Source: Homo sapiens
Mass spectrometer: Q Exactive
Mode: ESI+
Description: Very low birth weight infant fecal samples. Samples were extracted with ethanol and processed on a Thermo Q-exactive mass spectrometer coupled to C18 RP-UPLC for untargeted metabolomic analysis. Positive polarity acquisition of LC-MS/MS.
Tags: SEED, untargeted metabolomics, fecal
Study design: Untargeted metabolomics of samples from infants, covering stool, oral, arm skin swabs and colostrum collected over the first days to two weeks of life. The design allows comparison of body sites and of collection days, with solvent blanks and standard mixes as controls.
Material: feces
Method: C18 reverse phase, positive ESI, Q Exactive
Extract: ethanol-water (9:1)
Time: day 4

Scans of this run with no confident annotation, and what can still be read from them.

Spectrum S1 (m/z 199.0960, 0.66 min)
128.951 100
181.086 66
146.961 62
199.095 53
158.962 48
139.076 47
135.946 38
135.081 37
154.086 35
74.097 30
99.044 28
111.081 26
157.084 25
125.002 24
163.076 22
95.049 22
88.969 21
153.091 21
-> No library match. Formula: undetermined. Losses from the precursor: H2O to 181.086, 2 H2O to 163.076, C2H4O2 to 139.076, CH2O2 + H2O to 135.081.

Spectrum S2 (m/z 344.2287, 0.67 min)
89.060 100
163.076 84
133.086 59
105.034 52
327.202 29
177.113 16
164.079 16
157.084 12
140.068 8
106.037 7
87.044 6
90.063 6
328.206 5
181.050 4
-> [M+NH4]+ of C14H30O8, probably heptaethylene glycol, OCCOCCOCCOCCOCCOCCOCCO. Likely class: Organooxygen compounds.
Candidates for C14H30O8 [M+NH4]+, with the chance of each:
0.89 heptaethylene glycol, OCCOCCOCCOCCOCCOCCOCCO
0.11 other

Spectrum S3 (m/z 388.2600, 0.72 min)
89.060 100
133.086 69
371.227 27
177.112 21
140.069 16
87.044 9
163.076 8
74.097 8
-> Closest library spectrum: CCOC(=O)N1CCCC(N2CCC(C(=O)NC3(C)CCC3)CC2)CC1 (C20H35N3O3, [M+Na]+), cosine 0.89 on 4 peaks; too weak to name it. Formula: undetermined. By mass alone: 89.060 C4H9O2+, 87.044 C4H7O2+, 74.097 C4H12N+.

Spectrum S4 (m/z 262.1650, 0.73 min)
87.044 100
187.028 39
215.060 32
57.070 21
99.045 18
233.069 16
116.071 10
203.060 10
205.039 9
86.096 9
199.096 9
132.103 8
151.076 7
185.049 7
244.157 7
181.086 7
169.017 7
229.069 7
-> Likely formula C12H23NO5 ([M+H]+, ion C12H24NO5+). Likely class: Carboxylic acids and derivatives. A better scan would help confirm this.

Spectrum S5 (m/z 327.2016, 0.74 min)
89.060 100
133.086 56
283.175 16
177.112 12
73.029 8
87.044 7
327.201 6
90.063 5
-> Tentatively heptaethylene glycol, OCCOCCOCCOCCOCCOCCOCCO (C14H30O8, [M+H]+). Likely class: Organooxygen compounds.
Candidates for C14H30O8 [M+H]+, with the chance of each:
0.59 heptaethylene glycol, OCCOCCOCCOCCOCCOCCOCCO
0.41 other

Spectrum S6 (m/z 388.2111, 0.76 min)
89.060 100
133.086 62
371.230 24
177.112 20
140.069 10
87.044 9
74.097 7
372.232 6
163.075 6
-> Best ion formula, uncertain: C22H30NO5+.

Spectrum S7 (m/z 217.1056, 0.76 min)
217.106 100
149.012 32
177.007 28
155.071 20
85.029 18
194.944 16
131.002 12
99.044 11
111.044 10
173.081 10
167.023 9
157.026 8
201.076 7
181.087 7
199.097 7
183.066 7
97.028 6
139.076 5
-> Best ion formula, uncertain: C9H14N4NaO+. A better scan would help confirm this.

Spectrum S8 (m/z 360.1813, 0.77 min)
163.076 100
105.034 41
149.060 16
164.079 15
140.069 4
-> Tentatively Di(propylene glycol) dibenzoate, CC(COCC(C)OC(=O)c1ccccc1)OC(=O)c1ccccc1 (C20H22O5, [M+NH4]+).
Candidates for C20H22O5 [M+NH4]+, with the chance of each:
0.62 Di(propylene glycol) dibenzoate, CC(COCC(C)OC(=O)c1ccccc1)OC(=O)c1ccccc1
0.14 2-(2-benzoyloxypropoxy)propyl benzoate, CC(COC(=O)c1ccccc1)OCC(C)OC(=O)c1ccccc1
0.06 2-(1-benzoyloxypropan-2-yloxy)propyl benzoate, CC(COC(=O)c1ccccc1)OC(C)COC(=O)c1ccccc1
0.04 3-(3-benzoyloxypropoxy)propyl benzoate, O=C(OCCCOCCCOC(=O)c1ccccc1)c1ccccc1
0.14 other
